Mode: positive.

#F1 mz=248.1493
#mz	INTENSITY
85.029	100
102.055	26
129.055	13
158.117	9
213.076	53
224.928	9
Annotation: Ion C11H22NO5+, likely [M+H]+ of C11H21NO5; structure open. Estimated probability 0.72. tR 2.9 min.
Fragment ions: 158.117 C8H16NO2+ (C3H6O3 lost); 129.055 C6H9O3+; 102.055 C4H8NO2+; 85.029 C4H5O2+

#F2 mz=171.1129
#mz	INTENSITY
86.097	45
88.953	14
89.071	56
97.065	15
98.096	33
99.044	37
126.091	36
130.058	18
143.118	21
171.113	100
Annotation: Ion C8H15N2O2+, likely [M+H]+ of C8H14N2O2; structure open. Estimated probability 0.84. tR 2.9 min.
Fragment ions: 171.113 C8H15N2O2+ (precursor); 143.118 C7H15N2O+ (CO lost); 126.091 C7H12NO+ (CH3NO lost); 99.044 C5H7O2+ (C3H8N2 lost); 98.096 C6H12N+ (C2H3NO2 lost); 97.065 C6H9O+ (C2H6N2O lost); 89.071 C3H9N2O+ (C5H6O lost); 86.097 C5H12N+ (C3H3NO2 lost)

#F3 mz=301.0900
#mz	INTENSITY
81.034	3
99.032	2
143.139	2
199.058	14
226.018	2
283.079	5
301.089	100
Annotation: Ion C11H18NaO8+, likely [M+Na]+ of C11H18O8; structure open. A better scan would help confirm this. Estimated probability 0.90. tR 3.0 min.
Fragment ions: 301.089 C11H18NaO8+ (precursor); 283.079 C11H16NaO7+ (H2O lost); 199.058 C7H12NaO5+; 81.034 C5H5O+

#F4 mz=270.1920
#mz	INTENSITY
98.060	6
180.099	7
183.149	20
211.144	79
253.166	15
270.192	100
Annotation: [M+H]+ of C12H23N5O2; a weak lead is cyclo(L-Leu-Arg), CC(C)CC1NC(=O)C(CCCNC(=N)N)NC1=O or something close to it. Estimated probability 0.51. tR 3.0 min.
Structure candidates for C12H23N5O2 [M+H]+, most likely first: 36% cyclo(L-Leu-Arg), CC(C)CC1NC(=O)C(CCCNC(=N)N)NC1=O; 8% CCC(C)C1NC(=O)C(CCCNC(=N)N)NC1=O (in silico); 56% something else
Fragment ions: 270.192 C12H24N5O2+ (precursor); 253.166 C12H21N4O2+ (NH3 lost); 211.144 C11H19N2O2+ (CH5N3 lost); 183.149 C10H19N2O+ (C2H5N3O lost); 98.060 C5H8NO+

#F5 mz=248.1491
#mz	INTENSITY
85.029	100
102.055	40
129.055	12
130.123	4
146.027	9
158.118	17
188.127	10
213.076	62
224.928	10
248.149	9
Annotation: Ion C11H22NO5+, likely [M+H]+ of C11H21NO5; structure open. Estimated probability 0.72. tR 3.0 min.
Fragment ions: 248.149 C11H22NO5+ (precursor); 188.127 C9H18NO3+ (C2H4O2 lost); 158.118 C8H16NO2+ (C3H6O3 lost); 130.123 C7H16NO+; 129.055 C6H9O3+; 102.055 C4H8NO2+; 85.029 C4H5O2+

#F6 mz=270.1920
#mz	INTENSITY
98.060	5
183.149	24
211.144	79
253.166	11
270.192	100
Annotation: [M+H]+ of C12H23N5O2; a weak lead is cyclo(L-Leu-Arg), CC(C)CC1NC(=O)C(CCCNC(=N)N)NC1=O or something close to it. Estimated probability 0.51. tR 3.1 min.
Structure candidates for C12H23N5O2 [M+H]+, most likely first: 36% cyclo(L-Leu-Arg), CC(C)CC1NC(=O)C(CCCNC(=N)N)NC1=O; 8% CCC(C)C1NC(=O)C(CCCNC(=N)N)NC1=O (in silico); 56% something else
Fragment ions: 270.192 C12H24N5O2+ (precursor); 253.166 C12H21N4O2+ (NH3 lost); 211.144 C11H19N2O2+ (CH5N3 lost); 183.149 C10H19N2O+ (C2H5N3O lost); 98.060 C5H8NO+

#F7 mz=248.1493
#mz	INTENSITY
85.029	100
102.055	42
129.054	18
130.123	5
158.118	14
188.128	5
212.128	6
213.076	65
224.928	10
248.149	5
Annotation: Ion C11H22NO5+, likely [M+H]+ of C11H21NO5; structure open. Estimated probability 0.72. tR 3.1 min.
Fragment ions: 248.149 C11H22NO5+ (precursor); 212.128 C11H18NO3+ (2 H2O lost); 188.128 C9H18NO3+ (C2H4O2 lost); 158.118 C8H16NO2+ (C3H6O3 lost); 130.123 C7H16NO+; 129.054 C6H9O3+; 102.055 C4H8NO2+; 85.029 C4H5O2+

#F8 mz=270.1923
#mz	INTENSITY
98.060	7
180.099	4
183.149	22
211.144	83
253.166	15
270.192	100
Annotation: [M+H]+ of C12H23N5O2; a weak lead is cyclo(L-Leu-Arg), CC(C)CC1NC(=O)C(CCCNC(=N)N)NC1=O or something close to it. Estimated probability 0.51. tR 3.2 min.
Structure candidates for C12H23N5O2 [M+H]+, most likely first: 36% cyclo(L-Leu-Arg), CC(C)CC1NC(=O)C(CCCNC(=N)N)NC1=O; 8% CCC(C)C1NC(=O)C(CCCNC(=N)N)NC1=O (in silico); 56% something else
Fragment ions: 270.192 C12H24N5O2+ (precursor); 253.166 C12H21N4O2+ (NH3 lost); 211.144 C11H19N2O2+ (CH5N3 lost); 183.149 C10H19N2O+ (C2H5N3O lost); 98.060 C5H8NO+

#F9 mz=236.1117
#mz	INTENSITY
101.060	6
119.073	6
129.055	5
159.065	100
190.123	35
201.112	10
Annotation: [M+NH4]+ of C9H14O6; best candidate, uncertain: triacetin, CC(=O)OCC(COC(C)=O)OC(C)=O. A better scan would help confirm this. Estimated probability 0.58. tR 3.2 min.
Structure candidates for C9H14O6 [M+NH4]+, most likely first: 58% triacetin, CC(=O)OCC(COC(C)=O)OC(C)=O; 42% something else
Fragment ions: 159.065 C7H11O4+ (C2H7NO2 lost); 129.055 C6H9O3+; 101.060 C5H9O2+

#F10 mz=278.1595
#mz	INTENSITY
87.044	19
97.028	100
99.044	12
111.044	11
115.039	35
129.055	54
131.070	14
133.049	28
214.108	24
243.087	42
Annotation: Best ion formula, uncertain: C12H24NO6+. Another ion of the same compound would help confirm this. Estimated probability 0.65. tR 3.3 min.
Fragment ions: 214.108 C10H16NO4+ (C2H8O2 lost); 133.049 C5H9O4+; 131.070 C6H11O3+; 129.055 C6H9O3+; 115.039 C5H7O3+; 111.044 C6H7O2+; 99.044 C5H7O2+; 97.028 C5H5O2+; 87.044 C4H7O2+

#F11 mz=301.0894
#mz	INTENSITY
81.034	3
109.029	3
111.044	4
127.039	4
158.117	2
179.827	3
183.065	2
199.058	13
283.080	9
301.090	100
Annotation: Ion C11H18NaO8+, likely [M+Na]+ of C11H18O8; structure open. A better scan would help confirm this. Estimated probability 0.86. tR 3.3 min.
Fragment ions: 301.090 C11H18NaO8+ (precursor); 283.080 C11H16NaO7+ (H2O lost); 199.058 C7H12NaO5+; 183.065 C9H11O4+; 127.039 C6H7O3+; 111.044 C6H7O2+; 109.029 C6H5O2+; 81.034 C5H5O+

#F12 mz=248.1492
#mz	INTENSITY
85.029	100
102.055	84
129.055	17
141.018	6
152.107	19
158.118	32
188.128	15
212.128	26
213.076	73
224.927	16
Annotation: Ion C11H22NO5+, likely [M+H]+ of C11H21NO5; structure open. Estimated probability 0.72. tR 3.3 min.
Fragment ions: 212.128 C11H18NO3+ (2 H2O lost); 188.128 C9H18NO3+ (C2H4O2 lost); 158.118 C8H16NO2+ (C3H6O3 lost); 152.107 C9H14NO+ (C2H8O4 lost); 129.055 C6H9O3+; 102.055 C4H8NO2+; 85.029 C4H5O2+

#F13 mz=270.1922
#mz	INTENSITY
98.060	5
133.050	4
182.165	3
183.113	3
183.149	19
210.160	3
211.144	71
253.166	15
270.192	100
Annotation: [M+H]+ of C12H23N5O2; a weak lead is cyclo(L-Leu-Arg), CC(C)CC1NC(=O)C(CCCNC(=N)N)NC1=O or something close to it. Estimated probability 0.50. tR 3.3 min.
Structure candidates for C12H23N5O2 [M+H]+, most likely first: 24% cyclo(L-Leu-Arg), CC(C)CC1NC(=O)C(CCCNC(=N)N)NC1=O; 8% CCC(C)C1NC(=O)C(CCCNC(=N)N)NC1=O (in silico); 68% something else
Fragment ions: 270.192 C12H24N5O2+ (precursor); 253.166 C12H21N4O2+ (NH3 lost); 211.144 C11H19N2O2+ (CH5N3 lost); 210.160 C11H20N3O+ (CH4N2O lost); 183.149 C10H19N2O+ (C2H5N3O lost); 183.113 C9H15N2O2+ (C3H9N3 lost); 182.165 C10H20N3+ (C2H4N2O2 lost); 98.060 C5H8NO+

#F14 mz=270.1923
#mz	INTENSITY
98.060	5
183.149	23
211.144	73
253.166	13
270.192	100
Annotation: [M+H]+ of C12H23N5O2; a weak lead is cyclo(L-Leu-Arg), CC(C)CC1NC(=O)C(CCCNC(=N)N)NC1=O or something close to it. Estimated probability 0.51. tR 3.4 min.
Structure candidates for C12H23N5O2 [M+H]+, most likely first: 36% cyclo(L-Leu-Arg), CC(C)CC1NC(=O)C(CCCNC(=N)N)NC1=O; 8% CCC(C)C1NC(=O)C(CCCNC(=N)N)NC1=O (in silico); 56% something else
Fragment ions: 270.192 C12H24N5O2+ (precursor); 253.166 C12H21N4O2+ (NH3 lost); 211.144 C11H19N2O2+ (CH5N3 lost); 183.149 C10H19N2O+ (C2H5N3O lost); 98.060 C5H8NO+

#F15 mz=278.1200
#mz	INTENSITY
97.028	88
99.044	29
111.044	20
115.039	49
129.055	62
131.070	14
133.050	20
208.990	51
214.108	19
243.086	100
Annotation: Fragments with one fitting formula: 111.044 C6H7O2+, 97.028 C5H5O2+. No confident formula. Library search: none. tR 3.4 min.

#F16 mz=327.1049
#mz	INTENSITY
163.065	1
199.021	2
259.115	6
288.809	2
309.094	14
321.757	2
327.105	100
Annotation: Best ion formula, uncertain: C13H20NaO8+. Estimated probability 0.61. tR 3.4 min.
Fragment ions: 327.105 C13H20NaO8+ (precursor); 309.094 C13H18NaO7+ (H2O lost); 199.021 C6H8NaO6+

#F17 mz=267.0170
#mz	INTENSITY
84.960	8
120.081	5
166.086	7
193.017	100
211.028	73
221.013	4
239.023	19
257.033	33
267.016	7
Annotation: Reads as metal adduct ion. Estimated probability 0.89. tR 3.4 min.

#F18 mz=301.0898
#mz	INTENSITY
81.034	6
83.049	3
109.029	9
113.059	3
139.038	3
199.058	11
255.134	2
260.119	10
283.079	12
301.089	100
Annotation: Mass differences fit H2O to 283.079. Fragments with one fitting formula: 109.029 C6H5O2+, 83.049 C5H7O+, 81.034 C5H5O+. No confident formula. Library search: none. tR 3.5 min.

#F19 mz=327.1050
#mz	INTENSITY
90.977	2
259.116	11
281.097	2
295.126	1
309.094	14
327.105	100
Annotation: Best ion formula, uncertain: C13H20NaO8+. Estimated probability 0.61. tR 3.5 min.
Fragment ions: 327.105 C13H20NaO8+ (precursor); 309.094 C13H18NaO7+ (H2O lost)

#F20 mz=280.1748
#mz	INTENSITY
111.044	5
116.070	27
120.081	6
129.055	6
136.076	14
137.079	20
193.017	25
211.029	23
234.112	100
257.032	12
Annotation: Fragments with one fitting formula: 136.076 C8H10NO+, 120.081 C8H10N+, 116.070 C5H10NO2+. No confident formula. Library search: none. tR 3.6 min.

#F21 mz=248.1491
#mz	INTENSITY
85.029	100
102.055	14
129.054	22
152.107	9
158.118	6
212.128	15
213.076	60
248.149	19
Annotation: Ion C11H22NO5+, likely [M+H]+ of C11H21NO5; structure open. Estimated probability 0.72. tR 3.6 min.
Fragment ions: 248.149 C11H22NO5+ (precursor); 212.128 C11H18NO3+ (2 H2O lost); 158.118 C8H16NO2+ (C3H6O3 lost); 152.107 C9H14NO+ (C2H8O4 lost); 129.054 C6H9O3+; 102.055 C4H8NO2+; 85.029 C4H5O2+

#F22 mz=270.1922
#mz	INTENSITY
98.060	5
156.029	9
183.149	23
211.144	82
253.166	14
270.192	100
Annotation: [M+H]+ of C12H23N5O2; a weak lead is cyclo(L-Leu-Arg), CC(C)CC1NC(=O)C(CCCNC(=N)N)NC1=O or something close to it. Likely class: Carboxylic acids and derivatives. Estimated probability 0.51. tR 3.6 min.
Structure candidates for C12H23N5O2 [M+H]+, most likely first: 36% cyclo(L-Leu-Arg), CC(C)CC1NC(=O)C(CCCNC(=N)N)NC1=O; 8% CCC(C)C1NC(=O)C(CCCNC(=N)N)NC1=O (in silico); 56% something else
Fragment ions: 270.192 C12H24N5O2+ (precursor); 253.166 C12H21N4O2+ (NH3 lost); 211.144 C11H19N2O2+ (CH5N3 lost); 183.149 C10H19N2O+ (C2H5N3O lost); 98.060 C5H8NO+

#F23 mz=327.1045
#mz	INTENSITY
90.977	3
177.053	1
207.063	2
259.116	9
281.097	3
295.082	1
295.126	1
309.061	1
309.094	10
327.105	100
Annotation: Best ion formula, uncertain: C13H20NaO8+. Estimated probability 0.61. tR 3.6 min.
Fragment ions: 327.105 C13H20NaO8+ (precursor); 309.094 C13H18NaO7+ (H2O lost); 207.063 C9H12NaO4+; 177.053 C8H10NaO3+

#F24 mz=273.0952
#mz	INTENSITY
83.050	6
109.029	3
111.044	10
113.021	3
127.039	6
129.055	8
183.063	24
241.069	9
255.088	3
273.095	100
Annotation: Best ion formula, uncertain: C10H18NaO7+. Estimated probability 0.69. tR 3.6 min.
Fragment ions: 273.095 C10H18NaO7+ (precursor); 241.069 C9H14NaO6+ (CH4O lost); 183.063 C7H12NaO4+ (C3H6O3 lost); 129.055 C6H9O3+; 127.039 C6H7O3+; 113.021 C3H6NaO3+; 111.044 C6H7O2+; 109.029 C6H5O2+; 83.050 C5H7O+

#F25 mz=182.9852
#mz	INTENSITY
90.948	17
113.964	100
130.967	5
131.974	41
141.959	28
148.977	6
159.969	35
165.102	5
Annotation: Reads as iron adduct ion (FeC5H7N2O2+). Estimated probability 0.91. tR 3.6 min.

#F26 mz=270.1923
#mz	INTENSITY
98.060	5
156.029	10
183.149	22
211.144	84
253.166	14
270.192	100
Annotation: [M+H]+ of C12H23N5O2; a weak lead is cyclo(L-Leu-Arg), CC(C)CC1NC(=O)C(CCCNC(=N)N)NC1=O or something close to it. Likely class: Carboxylic acids and derivatives. Estimated probability 0.51. tR 3.7 min.
Structure candidates for C12H23N5O2 [M+H]+, most likely first: 36% cyclo(L-Leu-Arg), CC(C)CC1NC(=O)C(CCCNC(=N)N)NC1=O; 8% CCC(C)C1NC(=O)C(CCCNC(=N)N)NC1=O (in silico); 56% something else
Fragment ions: 270.192 C12H24N5O2+ (precursor); 253.166 C12H21N4O2+ (NH3 lost); 211.144 C11H19N2O2+ (CH5N3 lost); 183.149 C10H19N2O+ (C2H5N3O lost); 98.060 C5H8NO+

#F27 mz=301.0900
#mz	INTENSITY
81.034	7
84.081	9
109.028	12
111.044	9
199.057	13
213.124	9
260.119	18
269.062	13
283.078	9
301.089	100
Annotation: Fragments with one fitting formula: 84.081 C5H10N+, 81.034 C5H5O+. No confident formula. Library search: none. tR 3.7 min.

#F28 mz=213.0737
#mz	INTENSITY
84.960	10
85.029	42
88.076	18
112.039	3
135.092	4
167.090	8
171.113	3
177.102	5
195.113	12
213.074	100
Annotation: Composition C8H14NaO5+; not identified further. Another ion of the same compound would help confirm this. tR 3.7 min.

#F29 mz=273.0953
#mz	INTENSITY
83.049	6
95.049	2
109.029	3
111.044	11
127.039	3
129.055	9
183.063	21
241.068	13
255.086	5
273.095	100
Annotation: Best ion formula, uncertain: C10H18NaO7+. Estimated probability 0.69. tR 3.8 min.
Fragment ions: 273.095 C10H18NaO7+ (precursor); 241.068 C9H14NaO6+ (CH4O lost); 183.063 C7H12NaO4+ (C3H6O3 lost); 129.055 C6H9O3+; 127.039 C6H7O3+; 111.044 C6H7O2+; 109.029 C6H5O2+; 95.049 C6H7O+; 83.049 C5H7O+

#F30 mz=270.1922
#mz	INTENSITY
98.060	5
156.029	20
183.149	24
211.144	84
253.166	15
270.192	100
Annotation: [M+H]+ of C12H23N5O2; a weak lead is cyclo(L-Leu-Arg), CC(C)CC1NC(=O)C(CCCNC(=N)N)NC1=O or something close to it. Likely class: Carboxylic acids and derivatives. Estimated probability 0.51. tR 3.8 min.
Structure candidates for C12H23N5O2 [M+H]+, most likely first: 36% cyclo(L-Leu-Arg), CC(C)CC1NC(=O)C(CCCNC(=N)N)NC1=O; 8% CCC(C)C1NC(=O)C(CCCNC(=N)N)NC1=O (in silico); 56% something else
Fragment ions: 270.192 C12H24N5O2+ (precursor); 253.166 C12H21N4O2+ (NH3 lost); 211.144 C11H19N2O2+ (CH5N3 lost); 183.149 C10H19N2O+ (C2H5N3O lost); 98.060 C5H8NO+

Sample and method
Organism: Serratia plymuthica
Acquired on: Q-Exactive
Preparation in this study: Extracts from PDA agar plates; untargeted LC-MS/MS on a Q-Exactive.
Medium: PDA agar
Treatment: monoculture
Title: Fusarium - Serratia Interaction
Tags: Fusarium, Serratia, Microbial Interaction, Non-targted Metabolomics
MassIVE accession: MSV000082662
